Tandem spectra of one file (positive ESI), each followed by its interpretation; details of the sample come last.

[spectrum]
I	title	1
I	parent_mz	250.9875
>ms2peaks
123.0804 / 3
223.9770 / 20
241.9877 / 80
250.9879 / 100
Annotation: Likely inorganic or metal-containing ion. RT = 84.9 min

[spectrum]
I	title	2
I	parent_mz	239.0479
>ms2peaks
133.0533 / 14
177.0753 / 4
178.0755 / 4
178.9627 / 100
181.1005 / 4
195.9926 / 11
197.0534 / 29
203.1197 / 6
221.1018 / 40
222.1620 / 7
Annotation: Best ion formula, uncertain: C10H11N2O3S+. This scan alone may not settle the call. Much of the strong signal is not assigned to this ion. RT = 85.0 min

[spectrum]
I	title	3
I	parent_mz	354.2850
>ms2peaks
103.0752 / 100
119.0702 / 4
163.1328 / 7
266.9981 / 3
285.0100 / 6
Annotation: Best ion formula, uncertain: C17H40NO6+. Class: Organooxygen compounds. RT = 85.2 min.
Ranked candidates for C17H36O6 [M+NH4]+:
CCCCOCCOCCOCOCCOCCOCCCC 0.47
other 0.53
Peaks:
163.1328 C8H19O3+ loss of C9H21NO3
119.0702 C5H11O3+
103.0752 C5H11O2+

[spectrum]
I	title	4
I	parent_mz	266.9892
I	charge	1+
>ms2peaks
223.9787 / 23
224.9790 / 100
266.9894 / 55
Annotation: Likely inorganic or metal-containing ion. RT = 85.2 min

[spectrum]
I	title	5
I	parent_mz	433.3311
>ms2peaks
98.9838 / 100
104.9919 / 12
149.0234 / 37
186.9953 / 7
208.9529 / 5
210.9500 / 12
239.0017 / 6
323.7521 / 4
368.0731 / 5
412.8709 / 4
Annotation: Best ion formula, uncertain: C27H45O4+. This scan alone may not settle the call. Much of the strong signal is not assigned to this ion. RT = 85.4 min

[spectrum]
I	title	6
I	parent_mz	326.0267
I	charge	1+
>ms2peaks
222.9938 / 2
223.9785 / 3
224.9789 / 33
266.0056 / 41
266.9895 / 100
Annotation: Formula candidates: C12H12N3O4S2+, score 0.32. Mass differences fit C2H4O2 to 266.0056. RT = 85.6 min

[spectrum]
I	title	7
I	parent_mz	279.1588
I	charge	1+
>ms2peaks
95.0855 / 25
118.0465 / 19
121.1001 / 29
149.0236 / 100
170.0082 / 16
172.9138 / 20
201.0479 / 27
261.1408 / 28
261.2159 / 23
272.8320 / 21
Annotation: Ion C16H23O4+, likely [M+H]+ of C16H22O4; structure open. RT = 85.7 min

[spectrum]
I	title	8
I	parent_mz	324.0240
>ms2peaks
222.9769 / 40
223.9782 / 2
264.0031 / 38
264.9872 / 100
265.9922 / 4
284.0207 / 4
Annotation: Formula candidates: C11H12NNaO7P+, score 0.50. Top candidate: [M+Na]+ of C11H12NO7P. Assuming C11H12NNaO7P+: assigned ions: 264.9872 C9H7NaO6P+, 264.0031 C9H8NNaO5P+, 222.9769 C7H5NaO5P+. Mass differences fit C2H4O2 to 264.0031. RT = 85.7 min

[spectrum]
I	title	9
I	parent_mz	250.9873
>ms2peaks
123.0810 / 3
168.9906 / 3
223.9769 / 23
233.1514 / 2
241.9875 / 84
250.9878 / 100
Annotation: Likely inorganic or metal-containing ion. RT = 85.9 min

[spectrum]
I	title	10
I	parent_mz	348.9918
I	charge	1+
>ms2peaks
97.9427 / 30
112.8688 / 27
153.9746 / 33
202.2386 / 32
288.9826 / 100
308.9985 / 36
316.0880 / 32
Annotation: Likely inorganic or metal-containing ion. RT = 86.1 min

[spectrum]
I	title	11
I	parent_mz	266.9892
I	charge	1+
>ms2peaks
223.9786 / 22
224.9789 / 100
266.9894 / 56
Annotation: Likely inorganic or metal-containing ion. RT = 86.3 min

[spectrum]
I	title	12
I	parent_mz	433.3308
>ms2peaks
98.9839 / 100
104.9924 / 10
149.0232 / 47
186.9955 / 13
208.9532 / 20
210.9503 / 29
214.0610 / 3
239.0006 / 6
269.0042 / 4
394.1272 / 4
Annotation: Best ion formula, uncertain: C27H45O4+. This scan alone may not settle the call. Much of the strong signal is not assigned to this ion. RT = 86.4 min

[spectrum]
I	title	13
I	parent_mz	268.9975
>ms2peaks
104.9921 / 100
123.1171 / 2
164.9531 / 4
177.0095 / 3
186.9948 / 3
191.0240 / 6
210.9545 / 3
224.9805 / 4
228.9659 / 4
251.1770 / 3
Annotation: Likely salt cluster ion: C6H9O6Na4+. RT = 86.4 min

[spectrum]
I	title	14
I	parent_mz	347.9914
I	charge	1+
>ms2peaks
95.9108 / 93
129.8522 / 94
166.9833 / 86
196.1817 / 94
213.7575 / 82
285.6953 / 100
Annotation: Likely inorganic or metal-containing ion. RT = 86.5 min

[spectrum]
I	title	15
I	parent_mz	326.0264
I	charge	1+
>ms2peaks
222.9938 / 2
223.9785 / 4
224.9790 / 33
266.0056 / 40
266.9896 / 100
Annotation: Formula candidates: C12H12N3O4S2+, score 0.60; C14H7F3NO5+, score 0.29. Top candidate: [M+H]+ of C12H11N3O4S2. Assuming C12H12N3O4S2+: fragment formulas: 266.9896 C10H7N2O3S2+, 266.0056 C10H8N3O2S2+, 224.9790 C8H5N2O2S2+. Mass differences fit C2H4O2 to 266.0056. RT = 86.6 min

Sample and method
Sample origin: Homo sapiens
Mass spectrometer: LTQ Orbitrap Velos
Sample: treatment: MERS-CoV delta4b mutant infection; time: 0 hours; material: Calu-3 2B4 cells; method: lipidomics, positive mode
Project: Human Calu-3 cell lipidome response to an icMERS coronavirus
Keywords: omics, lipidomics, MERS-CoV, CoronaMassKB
